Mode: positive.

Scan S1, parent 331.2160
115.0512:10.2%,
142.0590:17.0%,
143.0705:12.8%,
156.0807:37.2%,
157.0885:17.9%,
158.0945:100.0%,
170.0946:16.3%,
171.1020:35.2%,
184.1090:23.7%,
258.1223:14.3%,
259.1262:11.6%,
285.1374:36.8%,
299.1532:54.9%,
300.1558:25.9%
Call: Tentatively CN1C(=CC2=[N+](C)c3ccccc3C2(C)C)C(C)(C)c2ccccc21 (C23H27N2, [M]+). Much of the strong signal is not assigned to this ion. Observed at 103 s.

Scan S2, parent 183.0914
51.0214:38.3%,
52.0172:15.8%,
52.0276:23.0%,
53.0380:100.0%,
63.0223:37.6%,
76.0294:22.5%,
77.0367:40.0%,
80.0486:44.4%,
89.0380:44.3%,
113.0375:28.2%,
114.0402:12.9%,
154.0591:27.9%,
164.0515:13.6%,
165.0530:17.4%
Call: Ion formula probably C12H11N2+. Observed at 104 s.
Peaks: 51.0214 C4H3+; 52.0172 C3H2N+; 53.0380 C4H5+; 63.0223 C5H3+; 77.0367 C6H5+; 80.0486 C5H6N+; 89.0380 C7H5+ (C5H6N2 lost); 113.0375 C9H5+ (C3H6N2 lost)

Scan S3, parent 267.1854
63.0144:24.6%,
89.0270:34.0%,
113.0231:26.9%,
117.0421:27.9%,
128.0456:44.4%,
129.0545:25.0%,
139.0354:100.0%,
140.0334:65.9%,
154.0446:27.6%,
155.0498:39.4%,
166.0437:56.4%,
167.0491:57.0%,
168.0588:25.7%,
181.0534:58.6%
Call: Ion formula probably C18H23N2+. A better scan would help confirm this. Much of the strong signal is not assigned to this ion. Observed at 104 s.

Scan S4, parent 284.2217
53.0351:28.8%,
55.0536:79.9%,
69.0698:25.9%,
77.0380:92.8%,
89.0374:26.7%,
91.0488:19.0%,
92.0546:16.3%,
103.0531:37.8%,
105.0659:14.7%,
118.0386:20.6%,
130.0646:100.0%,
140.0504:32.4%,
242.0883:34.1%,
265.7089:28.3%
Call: Tentative formulas, best first: C16H30NO3+ 0.66. Top candidate: [M+H]+ of C16H29NO3. Assuming C16H30NO3+: fragments: 130.0646 C9H8N+, 103.0531 C8H7+, 89.0374 C7H5+, 77.0380 C6H5+, 69.0698 C5H9+, 55.0536 C4H7+. Observed at 106 s.

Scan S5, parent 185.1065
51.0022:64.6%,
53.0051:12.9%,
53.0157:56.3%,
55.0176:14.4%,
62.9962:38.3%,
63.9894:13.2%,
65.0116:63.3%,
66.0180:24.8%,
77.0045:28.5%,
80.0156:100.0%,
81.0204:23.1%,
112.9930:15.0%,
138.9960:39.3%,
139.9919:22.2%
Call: Ion formula C12H13N2+; adduct and structure open. A better scan would help confirm this. Much of the strong signal is not assigned to this ion. Observed at 107 s.

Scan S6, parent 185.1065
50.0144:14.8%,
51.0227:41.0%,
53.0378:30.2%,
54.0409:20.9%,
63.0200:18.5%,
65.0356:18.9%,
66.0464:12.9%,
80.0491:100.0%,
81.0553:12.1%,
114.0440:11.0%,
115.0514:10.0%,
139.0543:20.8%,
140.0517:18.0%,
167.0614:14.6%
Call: C12H13N2+; most likely C12H12N2 as [M+H]+. No structure assigned. A better scan would help confirm this. Observed at 109 s.
Peaks: 51.0227 C4H3+; 53.0378 C4H5+; 80.0491 C5H6N+; 139.0543 C11H7+ (CH6N2 lost)

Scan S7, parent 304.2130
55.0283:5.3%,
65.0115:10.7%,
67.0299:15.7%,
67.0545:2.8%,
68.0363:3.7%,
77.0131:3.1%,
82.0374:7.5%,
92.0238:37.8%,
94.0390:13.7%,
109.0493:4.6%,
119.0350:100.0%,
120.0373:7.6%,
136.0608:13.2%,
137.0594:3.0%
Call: Small ions: 67.0299 C3H3N2+, 55.0283 C2H3N2+. Observed at 110 s.

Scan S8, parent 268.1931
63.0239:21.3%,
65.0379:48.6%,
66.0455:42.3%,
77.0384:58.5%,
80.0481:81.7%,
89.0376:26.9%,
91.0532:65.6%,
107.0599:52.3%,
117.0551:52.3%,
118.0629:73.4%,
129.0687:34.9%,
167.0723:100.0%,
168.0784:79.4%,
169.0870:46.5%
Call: Small ions: 77.0384 C6H5+. Observed at 110 s.

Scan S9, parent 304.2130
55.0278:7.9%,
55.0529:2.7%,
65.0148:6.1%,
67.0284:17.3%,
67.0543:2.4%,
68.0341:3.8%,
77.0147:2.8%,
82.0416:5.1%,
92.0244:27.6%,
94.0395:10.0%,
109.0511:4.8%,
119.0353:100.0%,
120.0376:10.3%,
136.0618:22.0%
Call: Small ions: 67.0284 C3H3N2+, 55.0278 C2H3N2+. Observed at 110 s.

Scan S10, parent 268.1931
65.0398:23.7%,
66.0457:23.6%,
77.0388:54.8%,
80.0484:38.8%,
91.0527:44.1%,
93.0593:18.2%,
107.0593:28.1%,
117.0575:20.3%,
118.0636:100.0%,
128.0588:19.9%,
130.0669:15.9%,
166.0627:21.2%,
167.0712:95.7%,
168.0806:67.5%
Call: Small ions: 77.0388 C6H5+, 65.0398 C5H5+. Observed at 110 s.

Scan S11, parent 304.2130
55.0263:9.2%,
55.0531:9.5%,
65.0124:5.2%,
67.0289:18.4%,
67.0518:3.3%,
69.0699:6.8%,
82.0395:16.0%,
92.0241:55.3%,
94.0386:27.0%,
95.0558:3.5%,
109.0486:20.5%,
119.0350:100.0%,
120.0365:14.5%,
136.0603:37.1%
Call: Small ions: 69.0699 C5H9+, 67.0289 C3H3N2+, 55.0531 C4H7+. Tentative formulas, best first: C15H30NO5+ 0.14. Observed at 111 s.

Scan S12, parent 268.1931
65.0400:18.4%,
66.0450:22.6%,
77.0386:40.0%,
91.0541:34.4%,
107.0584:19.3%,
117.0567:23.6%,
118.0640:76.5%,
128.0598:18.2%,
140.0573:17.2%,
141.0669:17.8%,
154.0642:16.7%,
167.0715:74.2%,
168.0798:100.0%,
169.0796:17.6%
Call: Small ions: 91.0541 C7H7+, 77.0386 C6H5+, 65.0400 C5H5+. Observed at 112 s.

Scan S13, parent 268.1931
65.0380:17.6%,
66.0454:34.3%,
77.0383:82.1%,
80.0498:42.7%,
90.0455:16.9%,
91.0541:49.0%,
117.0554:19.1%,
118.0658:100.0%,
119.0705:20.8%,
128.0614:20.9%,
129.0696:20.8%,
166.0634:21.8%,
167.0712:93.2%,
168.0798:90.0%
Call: Small ions: 91.0541 C7H7+, 80.0498 C5H6N+. Observed at 112 s.

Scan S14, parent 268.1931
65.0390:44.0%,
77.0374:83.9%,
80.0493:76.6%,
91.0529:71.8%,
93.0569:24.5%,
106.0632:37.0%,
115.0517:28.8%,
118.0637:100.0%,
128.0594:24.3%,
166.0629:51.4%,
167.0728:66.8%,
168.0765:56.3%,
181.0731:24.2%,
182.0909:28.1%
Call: Small ions: 65.0390 C5H5+. Observed at 113 s.

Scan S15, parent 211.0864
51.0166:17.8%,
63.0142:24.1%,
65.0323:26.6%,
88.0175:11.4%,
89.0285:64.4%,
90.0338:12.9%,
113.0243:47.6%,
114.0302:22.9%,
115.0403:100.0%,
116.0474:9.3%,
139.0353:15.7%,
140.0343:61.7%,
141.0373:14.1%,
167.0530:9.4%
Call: Ion formula probably C13H11N2O+. A better scan would help confirm this. Much of the strong signal is not assigned to this ion. Observed at 114 s.

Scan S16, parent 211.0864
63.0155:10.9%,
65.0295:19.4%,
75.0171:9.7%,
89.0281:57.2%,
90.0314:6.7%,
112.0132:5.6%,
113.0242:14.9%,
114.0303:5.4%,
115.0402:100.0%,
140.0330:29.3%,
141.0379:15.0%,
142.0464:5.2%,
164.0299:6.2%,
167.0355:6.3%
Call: Ion formula probably C13H11N2O+. A better scan would help confirm this. Much of the strong signal is not assigned to this ion. Observed at 115 s.

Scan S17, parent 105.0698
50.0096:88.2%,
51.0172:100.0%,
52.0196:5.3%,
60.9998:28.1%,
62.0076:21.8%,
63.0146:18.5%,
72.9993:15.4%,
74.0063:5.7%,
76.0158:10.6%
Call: Ion formula C8H9+; adduct and structure open. Much of the strong signal is not assigned to this ion. Observed at 115 s.

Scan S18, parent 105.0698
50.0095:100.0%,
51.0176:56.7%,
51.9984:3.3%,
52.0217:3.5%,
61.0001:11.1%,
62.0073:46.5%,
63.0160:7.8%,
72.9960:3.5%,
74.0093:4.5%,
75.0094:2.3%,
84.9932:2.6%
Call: Ion formula C8H9+; adduct and structure open. Much of the strong signal is not assigned to this ion. Observed at 117 s.

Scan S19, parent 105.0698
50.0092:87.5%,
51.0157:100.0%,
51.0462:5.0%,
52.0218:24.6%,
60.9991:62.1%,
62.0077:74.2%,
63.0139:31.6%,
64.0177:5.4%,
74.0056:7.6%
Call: Ion formula C8H9+; adduct and structure open. Much of the strong signal is not assigned to this ion. Observed at 117 s.

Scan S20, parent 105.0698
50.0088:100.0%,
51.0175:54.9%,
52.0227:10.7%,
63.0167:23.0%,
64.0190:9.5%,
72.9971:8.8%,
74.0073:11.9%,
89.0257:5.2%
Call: Ion formula C8H9+; adduct and structure open. Much of the strong signal is not assigned to this ion. Observed at 117 s.

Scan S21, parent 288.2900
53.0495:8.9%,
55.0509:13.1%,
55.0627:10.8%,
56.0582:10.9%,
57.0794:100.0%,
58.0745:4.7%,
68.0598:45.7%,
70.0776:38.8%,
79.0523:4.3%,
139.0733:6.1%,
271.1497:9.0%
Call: Ion formula probably C17H38NO2+. A better scan would help confirm this. Much of the strong signal is not assigned to this ion. Observed at 120 s.

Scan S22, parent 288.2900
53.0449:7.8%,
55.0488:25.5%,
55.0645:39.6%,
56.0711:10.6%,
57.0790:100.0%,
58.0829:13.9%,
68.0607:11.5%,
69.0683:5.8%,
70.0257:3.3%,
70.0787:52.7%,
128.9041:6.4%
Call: Ion formula probably C17H38NO2+. A better scan would help confirm this. Much of the strong signal is not assigned to this ion. Observed at 120 s.

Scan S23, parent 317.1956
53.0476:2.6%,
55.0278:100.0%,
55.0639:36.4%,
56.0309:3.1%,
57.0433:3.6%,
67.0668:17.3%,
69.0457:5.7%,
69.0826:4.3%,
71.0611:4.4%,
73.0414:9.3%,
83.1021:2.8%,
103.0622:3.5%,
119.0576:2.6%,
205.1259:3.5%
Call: Small ions: 69.0457 C3H5N2+, 55.0278 C2H3N2+. Observed at 120 s.

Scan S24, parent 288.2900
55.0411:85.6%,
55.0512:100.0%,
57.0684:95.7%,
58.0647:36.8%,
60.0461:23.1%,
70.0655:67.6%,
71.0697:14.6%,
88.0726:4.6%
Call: Ion formula probably C17H38NO2+. Observed at 122 s.
Peaks: 57.0684 C4H9+; 58.0647 C3H8N+; 70.0655 C4H8N+
Candidates for C17H34O2 [M+NH4]+, with the chance of each: Isopropyl myristate, CCCCCCCCCCCCCC(=O)OC(C)C: 14%; Ethyl pentadecanoate, CCCCCCCCCCCCCCC(=O)OCC: 5%; Nonyl octanoate, CCCCCCCCCOC(=O)CCCCCCC: 4%; not listed: 77%

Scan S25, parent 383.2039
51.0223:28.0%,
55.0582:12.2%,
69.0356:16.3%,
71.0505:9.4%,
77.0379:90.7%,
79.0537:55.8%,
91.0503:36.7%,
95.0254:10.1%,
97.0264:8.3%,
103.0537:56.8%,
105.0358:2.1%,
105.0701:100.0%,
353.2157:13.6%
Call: Small ions: 105.0701 C8H9+, 71.0505 C4H7O+. Tentative formulas, best first: C18H32NaO7+ 0.19. Observed at 125 s.

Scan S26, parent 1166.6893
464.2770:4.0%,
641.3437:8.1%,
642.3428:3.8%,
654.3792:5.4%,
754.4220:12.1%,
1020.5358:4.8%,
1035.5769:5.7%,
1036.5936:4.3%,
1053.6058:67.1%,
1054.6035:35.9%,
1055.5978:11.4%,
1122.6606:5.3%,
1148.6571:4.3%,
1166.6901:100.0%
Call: Ion formula probably C54H97N9NaO17+. Observed at 125 s.

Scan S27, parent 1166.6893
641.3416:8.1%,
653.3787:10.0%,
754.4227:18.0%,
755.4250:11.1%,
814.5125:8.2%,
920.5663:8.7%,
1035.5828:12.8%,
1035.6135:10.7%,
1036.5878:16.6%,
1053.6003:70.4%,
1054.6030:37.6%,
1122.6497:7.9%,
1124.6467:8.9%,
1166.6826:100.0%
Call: Ion formula probably C54H97N9NaO17+. A better scan would help confirm this. Observed at 126 s.
Peaks: 1124.6467 C51H91N9NaO17+ (C3H6 lost); 1166.6826 C54H97N9NaO17+ precursor

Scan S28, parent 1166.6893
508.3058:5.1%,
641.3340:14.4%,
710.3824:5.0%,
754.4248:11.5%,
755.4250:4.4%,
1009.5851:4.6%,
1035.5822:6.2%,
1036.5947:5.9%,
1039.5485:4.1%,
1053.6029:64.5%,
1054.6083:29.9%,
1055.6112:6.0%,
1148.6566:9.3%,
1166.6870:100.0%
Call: Ion formula probably C54H97N9NaO17+. Observed at 128 s.
Peaks: 1039.5485 C46H80N8NaO17+; 1166.6870 C54H97N9NaO17+ precursor

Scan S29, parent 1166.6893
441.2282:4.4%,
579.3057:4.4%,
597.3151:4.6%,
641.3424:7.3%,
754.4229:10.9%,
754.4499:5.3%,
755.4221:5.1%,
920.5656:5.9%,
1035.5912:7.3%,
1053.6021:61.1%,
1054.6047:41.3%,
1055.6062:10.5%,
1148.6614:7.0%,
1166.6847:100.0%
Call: Ion formula probably C54H97N9NaO17+. Observed at 129 s.

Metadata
Species: Antarctic bacteria
Mass spectrometer: Agilent QTOF
This injection: medium: IMA
Study: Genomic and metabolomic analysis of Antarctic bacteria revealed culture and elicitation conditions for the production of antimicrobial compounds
